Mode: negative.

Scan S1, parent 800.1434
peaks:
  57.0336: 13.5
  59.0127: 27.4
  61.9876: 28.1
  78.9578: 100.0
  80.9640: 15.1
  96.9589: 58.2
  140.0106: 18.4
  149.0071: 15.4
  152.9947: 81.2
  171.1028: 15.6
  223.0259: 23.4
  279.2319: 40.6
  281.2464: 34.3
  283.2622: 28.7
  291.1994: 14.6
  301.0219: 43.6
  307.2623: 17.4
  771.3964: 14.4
No confident formula. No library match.

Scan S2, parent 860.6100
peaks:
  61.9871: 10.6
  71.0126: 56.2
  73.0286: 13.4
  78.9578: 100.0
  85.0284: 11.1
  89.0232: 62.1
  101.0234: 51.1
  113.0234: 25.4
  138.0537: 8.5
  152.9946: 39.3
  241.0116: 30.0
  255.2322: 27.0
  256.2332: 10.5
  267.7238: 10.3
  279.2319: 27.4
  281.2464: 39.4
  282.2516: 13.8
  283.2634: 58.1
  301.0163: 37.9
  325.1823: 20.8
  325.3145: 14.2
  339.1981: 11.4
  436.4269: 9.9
Ion formula C46H86NO13-; adduct and structure open. (p = 0.96).
Assigned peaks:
- 339.1981 C25H25N-•
- 325.1823 C24H23N-•
- 283.2634 C18H35O2-
- 281.2464 C18H33O2-
- 279.2319 C18H31O2-
- 255.2322 C16H31O2-
- 113.0234 C5H5O3-
- 101.0234 C4H5O3-
- 89.0232 C3H5O3-
- 85.0284 C4H5O2-
- 73.0286 C3H5O2-
- 71.0126 C3H3O2-

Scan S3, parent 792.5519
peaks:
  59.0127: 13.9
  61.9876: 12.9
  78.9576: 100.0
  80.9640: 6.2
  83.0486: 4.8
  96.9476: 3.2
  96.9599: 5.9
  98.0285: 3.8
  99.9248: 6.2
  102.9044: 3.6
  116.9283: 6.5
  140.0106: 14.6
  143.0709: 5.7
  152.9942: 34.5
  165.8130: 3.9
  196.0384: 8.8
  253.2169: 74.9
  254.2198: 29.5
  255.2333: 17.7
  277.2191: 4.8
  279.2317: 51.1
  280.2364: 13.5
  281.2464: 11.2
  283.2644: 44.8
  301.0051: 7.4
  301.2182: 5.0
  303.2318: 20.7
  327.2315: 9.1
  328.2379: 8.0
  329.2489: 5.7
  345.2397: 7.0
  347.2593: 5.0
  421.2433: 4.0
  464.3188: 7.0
No confident formula. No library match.

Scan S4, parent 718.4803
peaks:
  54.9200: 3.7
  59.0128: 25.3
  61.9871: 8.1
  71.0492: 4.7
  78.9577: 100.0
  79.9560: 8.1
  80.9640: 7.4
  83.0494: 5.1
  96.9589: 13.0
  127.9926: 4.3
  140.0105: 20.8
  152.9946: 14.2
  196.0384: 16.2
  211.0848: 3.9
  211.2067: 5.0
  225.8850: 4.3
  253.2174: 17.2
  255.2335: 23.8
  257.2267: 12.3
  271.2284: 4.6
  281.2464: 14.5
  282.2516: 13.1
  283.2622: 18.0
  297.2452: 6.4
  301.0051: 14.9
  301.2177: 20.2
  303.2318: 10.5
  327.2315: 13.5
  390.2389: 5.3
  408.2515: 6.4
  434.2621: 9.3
Tentative composition C41H69NO7P-. Class: Glycerophospholipids. (p = 0.55).
Assigned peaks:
- 408.2515 C26H34NO3-
- 390.2389 C19H37NO5P-
- 327.2315 C22H31O2-
- 303.2318 C20H31O2-
- 283.2622 C18H35O2-
- 281.2464 C18H33O2-
- 257.2267 C19H29-
- 140.0105 C2H7NO4P-
- 83.0494 C5H7O-
- 78.9577 O3P-
- 71.0492 C4H7O-
- 59.0128 C2H3O2-

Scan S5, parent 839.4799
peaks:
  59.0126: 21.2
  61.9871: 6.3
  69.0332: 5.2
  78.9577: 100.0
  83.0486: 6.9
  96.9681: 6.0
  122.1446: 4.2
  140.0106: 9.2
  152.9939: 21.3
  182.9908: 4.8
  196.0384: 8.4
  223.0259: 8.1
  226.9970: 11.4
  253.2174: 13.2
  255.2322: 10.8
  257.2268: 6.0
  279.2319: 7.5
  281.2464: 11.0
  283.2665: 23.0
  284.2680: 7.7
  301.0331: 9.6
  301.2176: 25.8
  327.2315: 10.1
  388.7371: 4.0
Tentative composition C46H73NaO10P-.
Assigned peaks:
- 327.2315 C22H31O2-
- 301.0331 C15H9O7-
- 281.2464 C18H33O2-
- 279.2319 C18H31O2-
- 257.2268 C19H29-
- 255.2322 C16H31O2-
- 96.9681 H2O4P-
- 78.9577 O3P-
- 69.0332 C4H5O-
- 59.0126 C2H3O2-

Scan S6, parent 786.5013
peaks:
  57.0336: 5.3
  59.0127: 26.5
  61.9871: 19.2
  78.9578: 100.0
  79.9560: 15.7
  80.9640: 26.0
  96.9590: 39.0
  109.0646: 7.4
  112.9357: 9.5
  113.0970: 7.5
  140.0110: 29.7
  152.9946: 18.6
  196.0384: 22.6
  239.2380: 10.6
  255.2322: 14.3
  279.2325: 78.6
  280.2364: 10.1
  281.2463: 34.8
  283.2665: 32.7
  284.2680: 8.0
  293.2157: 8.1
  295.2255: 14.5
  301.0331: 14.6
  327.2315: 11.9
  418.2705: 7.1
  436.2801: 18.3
No confident formula. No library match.

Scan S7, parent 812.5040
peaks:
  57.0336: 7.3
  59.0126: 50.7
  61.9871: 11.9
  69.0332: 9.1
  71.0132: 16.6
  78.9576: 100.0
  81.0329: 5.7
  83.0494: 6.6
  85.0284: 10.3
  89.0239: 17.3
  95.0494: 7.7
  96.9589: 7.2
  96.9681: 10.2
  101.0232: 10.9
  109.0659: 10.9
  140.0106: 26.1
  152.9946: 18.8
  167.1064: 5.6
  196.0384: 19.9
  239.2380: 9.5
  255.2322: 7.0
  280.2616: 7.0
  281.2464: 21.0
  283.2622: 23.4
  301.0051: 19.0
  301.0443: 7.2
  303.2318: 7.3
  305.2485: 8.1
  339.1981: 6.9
No confident formula. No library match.

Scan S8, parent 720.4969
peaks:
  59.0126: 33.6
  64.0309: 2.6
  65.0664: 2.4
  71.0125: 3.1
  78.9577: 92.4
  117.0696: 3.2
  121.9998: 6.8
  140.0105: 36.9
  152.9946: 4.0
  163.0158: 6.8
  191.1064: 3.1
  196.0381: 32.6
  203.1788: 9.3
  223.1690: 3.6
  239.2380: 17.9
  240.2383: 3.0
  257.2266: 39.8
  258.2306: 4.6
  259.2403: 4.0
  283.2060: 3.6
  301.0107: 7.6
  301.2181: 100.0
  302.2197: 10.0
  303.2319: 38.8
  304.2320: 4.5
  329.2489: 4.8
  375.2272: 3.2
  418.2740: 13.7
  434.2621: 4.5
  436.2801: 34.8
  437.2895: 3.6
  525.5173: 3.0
Ion formula C41H71NO7P-; adduct and structure open. (p = 1.00).
Assigned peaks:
- 436.2801 C21H43NO6P-
- 303.2319 C20H31O2-
- 259.2403 C19H31-
- 257.2266 C19H29-
- 203.1788 C15H23-
- 163.0158 C5H8O4P-
- 140.0105 C2H7NO4P-
- 121.9998 C2H5NO3P-
- 78.9577 O3P-
- 59.0126 C2H3O2-

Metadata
Species named by the depositors: Rattus norvegicus
MS platform: Thermo Q Exactive HF-X Orbitrap
This injection: method: negative ion mode, reversed phase HSS T3; chromatography: Reversed phase; ACQUITY UPLC HSS T3 (100 x 2.1mm,1.8um); material: Rat H9C2 cell line
Project: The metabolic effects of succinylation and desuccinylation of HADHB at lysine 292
